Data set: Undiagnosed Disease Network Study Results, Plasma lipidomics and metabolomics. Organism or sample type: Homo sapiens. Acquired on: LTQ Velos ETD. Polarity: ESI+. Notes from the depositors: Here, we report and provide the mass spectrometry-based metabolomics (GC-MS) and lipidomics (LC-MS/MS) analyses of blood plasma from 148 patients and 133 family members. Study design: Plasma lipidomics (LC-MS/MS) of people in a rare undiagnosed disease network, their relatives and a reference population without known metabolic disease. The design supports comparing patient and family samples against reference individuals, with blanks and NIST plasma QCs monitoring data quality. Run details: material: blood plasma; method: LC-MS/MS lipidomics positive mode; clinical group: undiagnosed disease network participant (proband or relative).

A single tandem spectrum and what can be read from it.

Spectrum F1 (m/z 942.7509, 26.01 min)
  597.510, 100 = C39H67NO3+•
  925.756, 55
  621.509, 18 = C38H69O6+
  647.490, 18 = C42H65NO4+•
  623.529, 17
  645.540, 15
  942.761, 10 = precursor
  599.517, 8
  337.298, 7
  907.801, 4
  311.229, 3
Best ion formula, uncertain: C61H100NO6+. This scan alone may not settle the call. (p = 0.76)
